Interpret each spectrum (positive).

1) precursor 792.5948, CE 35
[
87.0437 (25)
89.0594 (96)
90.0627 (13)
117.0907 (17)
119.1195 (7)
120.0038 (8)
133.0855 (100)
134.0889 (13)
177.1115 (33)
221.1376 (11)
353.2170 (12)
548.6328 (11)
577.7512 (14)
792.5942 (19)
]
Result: Low-mass fragments fit 117.0907 C6H13O2+, 89.0594 C4H9O2+, 87.0437 C4H7O2+. Commonly read as 89.0594 (polyethylene glycol unit), though other structures fit. The spectrum may be mixed. RT 23 s.

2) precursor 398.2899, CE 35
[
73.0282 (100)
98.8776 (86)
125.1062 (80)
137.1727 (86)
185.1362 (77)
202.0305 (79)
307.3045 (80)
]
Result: Tentative composition C22H40NO5+. A better scan would help confirm this. Much of the strong signal is not assigned to this ion. RT 28 s.

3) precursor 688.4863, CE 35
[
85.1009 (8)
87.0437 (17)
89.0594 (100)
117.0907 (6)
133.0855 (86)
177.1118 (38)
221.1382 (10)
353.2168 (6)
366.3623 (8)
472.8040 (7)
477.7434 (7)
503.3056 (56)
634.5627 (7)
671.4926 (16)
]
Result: Low-mass fragments fit 117.0907 C6H13O2+, 89.0594 C4H9O2+, 87.0437 C4H7O2+, 85.1009 C6H13+. Commonly read as 89.0594 (polyethylene glycol unit), though other structures fit. RT 27 s.

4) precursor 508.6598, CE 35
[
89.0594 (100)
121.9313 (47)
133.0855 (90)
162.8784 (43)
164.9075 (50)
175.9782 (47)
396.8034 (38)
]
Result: Reads as inorganic or metal-containing ion. Estimated probability 0.65. RT 32 s.

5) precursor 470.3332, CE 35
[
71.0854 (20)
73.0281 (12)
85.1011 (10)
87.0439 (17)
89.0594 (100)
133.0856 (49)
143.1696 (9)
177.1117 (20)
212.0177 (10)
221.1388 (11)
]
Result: Tentative composition C22H48NO9+. Estimated probability 0.60. RT 35 s.
Possible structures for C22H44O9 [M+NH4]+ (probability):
- CCCCCCOCCOCCOCCOCCOCCOCCOCCOC(C)=O, p=0.13
- CCCCCCOCCOCCOCCOCCOCCOCCOCCC(=O)OC, p=0.07
- other, p=0.80
Fragment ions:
- 177.1117: C8H17O4+
- 89.0594: C4H9O2+
- 87.0439: C4H7O2+
- 85.1011: C6H13+
- 73.0281: C3H5O2+
- 71.0854: C5H11+

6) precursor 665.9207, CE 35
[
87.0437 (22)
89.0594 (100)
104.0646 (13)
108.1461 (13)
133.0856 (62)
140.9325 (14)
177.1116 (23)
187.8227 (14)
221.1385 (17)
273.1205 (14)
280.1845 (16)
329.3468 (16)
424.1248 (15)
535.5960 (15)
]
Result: Low-mass fragments fit 89.0594 C4H9O2+, 87.0437 C4H7O2+. Commonly read as 89.0594 (polyethylene glycol unit), though other structures fit. The spectrum may be mixed. RT 13 s.

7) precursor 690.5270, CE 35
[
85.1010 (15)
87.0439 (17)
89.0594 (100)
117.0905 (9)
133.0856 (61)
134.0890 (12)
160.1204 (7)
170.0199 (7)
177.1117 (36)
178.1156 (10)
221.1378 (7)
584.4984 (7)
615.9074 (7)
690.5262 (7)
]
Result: Low-mass fragments fit 117.0905 C6H13O2+, 89.0594 C4H9O2+, 87.0439 C4H7O2+, 85.1010 C6H13+. Commonly read as 89.0594 (polyethylene glycol unit), though other structures fit. RT 31 s.

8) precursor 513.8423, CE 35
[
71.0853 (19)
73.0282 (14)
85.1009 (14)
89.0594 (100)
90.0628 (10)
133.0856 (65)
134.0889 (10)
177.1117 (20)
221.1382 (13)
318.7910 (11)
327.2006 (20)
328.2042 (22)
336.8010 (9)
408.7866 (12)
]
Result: Reads as inorganic or metal-containing ion. A better scan would help confirm this. Estimated probability 0.73. RT 40 s.

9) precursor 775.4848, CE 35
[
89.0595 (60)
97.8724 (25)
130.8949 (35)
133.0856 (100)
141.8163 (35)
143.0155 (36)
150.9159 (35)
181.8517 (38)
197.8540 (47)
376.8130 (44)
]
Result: Low-mass fragments fit 89.0595 C4H9O2+. Commonly read as 89.0595 (polyethylene glycol unit), though other structures fit. The spectrum may be mixed. RT 15 s.

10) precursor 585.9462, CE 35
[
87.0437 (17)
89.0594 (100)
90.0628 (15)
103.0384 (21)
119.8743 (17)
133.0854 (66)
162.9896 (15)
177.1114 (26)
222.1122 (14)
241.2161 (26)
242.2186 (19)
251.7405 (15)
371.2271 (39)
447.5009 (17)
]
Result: Low-mass fragments fit 103.0384 C4H7O3+, 89.0594 C4H9O2+, 87.0437 C4H7O2+. Commonly read as 89.0594 (polyethylene glycol unit), though other structures fit. The spectrum may be mixed. RT 31 s.

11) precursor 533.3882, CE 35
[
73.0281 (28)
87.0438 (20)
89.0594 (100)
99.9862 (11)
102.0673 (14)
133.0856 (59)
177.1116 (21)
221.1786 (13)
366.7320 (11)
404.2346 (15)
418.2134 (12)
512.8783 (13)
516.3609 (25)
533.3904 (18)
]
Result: Low-mass fragments fit 89.0594 C4H9O2+, 87.0438 C4H7O2+, 73.0281 C3H5O2+. Commonly read as 89.0594 (polyethylene glycol unit), though other structures fit. The spectrum may be mixed. RT 25 s.

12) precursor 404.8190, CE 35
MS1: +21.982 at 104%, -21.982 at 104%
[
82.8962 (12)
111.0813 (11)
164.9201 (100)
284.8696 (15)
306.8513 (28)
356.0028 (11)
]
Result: Reads as inorganic or metal-containing ion. Estimated probability 0.80. RT 27 s.

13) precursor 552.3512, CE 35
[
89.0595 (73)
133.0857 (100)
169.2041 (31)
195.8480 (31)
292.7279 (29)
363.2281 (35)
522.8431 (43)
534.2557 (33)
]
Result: Tentative composition C30H50NO8+. A better scan would help confirm this. RT 38 s.

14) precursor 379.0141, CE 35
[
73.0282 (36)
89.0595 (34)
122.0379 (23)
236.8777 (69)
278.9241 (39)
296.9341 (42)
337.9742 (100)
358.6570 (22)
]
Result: Reads as inorganic or metal-containing ion. Estimated probability 0.65. RT 17 s.

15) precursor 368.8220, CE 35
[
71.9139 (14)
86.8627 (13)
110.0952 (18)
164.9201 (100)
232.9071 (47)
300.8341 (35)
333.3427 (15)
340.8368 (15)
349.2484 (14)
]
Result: Reads as inorganic or metal-containing ion. Estimated probability 0.80. The spectrum may be mixed. RT 32 s.

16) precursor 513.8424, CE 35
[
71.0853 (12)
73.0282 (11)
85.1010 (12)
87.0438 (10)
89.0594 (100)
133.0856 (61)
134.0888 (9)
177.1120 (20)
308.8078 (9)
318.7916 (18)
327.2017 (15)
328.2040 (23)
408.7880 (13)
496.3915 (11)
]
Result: Low-mass fragments fit 89.0594 C4H9O2+, 87.0438 C4H7O2+, 85.1010 C6H13+, 73.0282 C3H5O2+, 71.0853 C5H11+. Commonly read as 89.0594 (polyethylene glycol unit), though other structures fit. The spectrum may be mixed. RT 19 s.

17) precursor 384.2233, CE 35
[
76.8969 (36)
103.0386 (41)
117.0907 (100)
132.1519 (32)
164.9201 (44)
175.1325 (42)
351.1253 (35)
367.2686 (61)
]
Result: Tentative composition C16H34NO9+. Much of the strong signal is not assigned to this ion. The spectrum may be mixed. RT 20 s.

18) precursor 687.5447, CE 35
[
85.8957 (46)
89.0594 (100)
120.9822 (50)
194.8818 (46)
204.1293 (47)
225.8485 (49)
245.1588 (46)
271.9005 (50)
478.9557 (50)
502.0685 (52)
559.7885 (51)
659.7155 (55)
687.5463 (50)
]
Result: Reads as inorganic or metal-containing ion. Estimated probability 0.65. The spectrum may be mixed. RT 36 s.

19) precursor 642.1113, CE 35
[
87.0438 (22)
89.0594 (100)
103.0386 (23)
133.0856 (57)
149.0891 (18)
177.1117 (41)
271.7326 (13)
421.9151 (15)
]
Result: Low-mass fragments fit 103.0386 C4H7O3+, 89.0594 C4H9O2+, 87.0438 C4H7O2+. Commonly read as 89.0594 (polyethylene glycol unit), though other structures fit. The spectrum may be mixed. RT 33 s.

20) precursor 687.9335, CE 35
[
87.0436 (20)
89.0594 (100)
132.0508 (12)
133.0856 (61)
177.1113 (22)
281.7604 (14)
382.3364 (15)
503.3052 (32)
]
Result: Low-mass fragments fit 89.0594 C4H9O2+, 87.0436 C4H7O2+. Commonly read as 89.0594 (polyethylene glycol unit), though other structures fit. The spectrum may be mixed. RT 15 s.

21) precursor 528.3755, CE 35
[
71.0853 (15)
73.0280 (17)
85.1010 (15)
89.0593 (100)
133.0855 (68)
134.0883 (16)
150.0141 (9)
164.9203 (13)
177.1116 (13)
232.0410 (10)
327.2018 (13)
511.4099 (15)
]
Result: Low-mass fragments fit 89.0593 C4H9O2+, 85.1010 C6H13+, 73.0280 C3H5O2+, 71.0853 C5H11+. Commonly read as 89.0593 (polyethylene glycol unit), though other structures fit. The spectrum may be mixed. RT 23 s.

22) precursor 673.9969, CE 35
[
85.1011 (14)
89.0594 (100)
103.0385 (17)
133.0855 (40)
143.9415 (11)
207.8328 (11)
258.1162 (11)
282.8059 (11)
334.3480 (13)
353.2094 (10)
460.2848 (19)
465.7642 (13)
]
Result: Low-mass fragments fit 103.0385 C4H7O3+, 89.0594 C4H9O2+, 85.1011 C6H13+. Commonly read as 89.0594 (polyethylene glycol unit), though other structures fit. The spectrum may be mixed. RT 14 s.

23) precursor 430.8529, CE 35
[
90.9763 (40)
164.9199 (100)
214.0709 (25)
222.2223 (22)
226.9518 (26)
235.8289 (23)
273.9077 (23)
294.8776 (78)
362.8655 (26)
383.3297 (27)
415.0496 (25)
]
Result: Reads as inorganic or metal-containing ion. Estimated probability 0.80. RT 19 s.

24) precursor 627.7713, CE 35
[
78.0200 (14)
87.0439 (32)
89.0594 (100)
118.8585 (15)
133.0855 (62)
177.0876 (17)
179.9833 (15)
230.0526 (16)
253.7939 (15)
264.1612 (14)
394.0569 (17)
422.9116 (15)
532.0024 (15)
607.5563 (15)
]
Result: Low-mass fragments fit 89.0594 C4H9O2+, 87.0439 C4H7O2+. Commonly read as 89.0594 (polyethylene glycol unit), though other structures fit. RT 35 s.

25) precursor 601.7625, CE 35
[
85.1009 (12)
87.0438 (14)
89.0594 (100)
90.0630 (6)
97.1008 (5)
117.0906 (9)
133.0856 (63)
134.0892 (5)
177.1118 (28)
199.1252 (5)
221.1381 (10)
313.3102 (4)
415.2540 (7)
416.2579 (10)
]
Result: Low-mass fragments fit 117.0906 C6H13O2+, 89.0594 C4H9O2+, 87.0438 C4H7O2+, 85.1009 C6H13+. Commonly read as 89.0594 (polyethylene glycol unit), though other structures fit. RT 36 s.

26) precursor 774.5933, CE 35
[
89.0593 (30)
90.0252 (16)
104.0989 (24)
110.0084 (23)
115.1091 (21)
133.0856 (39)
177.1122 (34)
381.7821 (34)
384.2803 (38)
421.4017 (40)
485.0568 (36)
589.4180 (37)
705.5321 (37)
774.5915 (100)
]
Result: Tentative composition C39H84NO13+. A better scan would help confirm this. RT 18 s.

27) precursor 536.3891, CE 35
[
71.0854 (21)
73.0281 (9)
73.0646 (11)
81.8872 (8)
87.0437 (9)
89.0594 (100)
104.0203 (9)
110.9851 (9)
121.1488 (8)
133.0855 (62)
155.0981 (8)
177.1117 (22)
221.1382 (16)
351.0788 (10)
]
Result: Low-mass fragments fit 89.0594 C4H9O2+, 87.0437 C4H7O2+, 73.0646 C4H9O+, 73.0281 C3H5O2+, 71.0854 C5H11+. Commonly read as 89.0594 (polyethylene glycol unit), though other structures fit. RT 27 s.

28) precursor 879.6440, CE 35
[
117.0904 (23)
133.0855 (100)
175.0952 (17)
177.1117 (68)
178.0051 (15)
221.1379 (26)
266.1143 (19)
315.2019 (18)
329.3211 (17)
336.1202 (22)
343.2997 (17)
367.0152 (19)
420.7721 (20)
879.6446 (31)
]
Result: Low-mass fragments fit 117.0904 C6H13O2+. The spectrum may be mixed. RT 15 s.

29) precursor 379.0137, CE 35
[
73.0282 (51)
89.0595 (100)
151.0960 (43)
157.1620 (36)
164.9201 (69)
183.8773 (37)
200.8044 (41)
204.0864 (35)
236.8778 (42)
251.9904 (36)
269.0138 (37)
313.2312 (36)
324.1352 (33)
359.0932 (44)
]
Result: Reads as inorganic or metal-containing ion. A better scan would help confirm this. Estimated probability 0.78. RT 41 s.

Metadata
Organism or sample type: Homo sapiens
Acquired on: Obitrap ID-X Tribrid
Sample metadata: method: reversed-phase C18, positive ESI, lipidomics; material: tibial bone; clinical group: deceased body donor; time: 219 days post-mortem; decomposition stage: Skeletonised
Data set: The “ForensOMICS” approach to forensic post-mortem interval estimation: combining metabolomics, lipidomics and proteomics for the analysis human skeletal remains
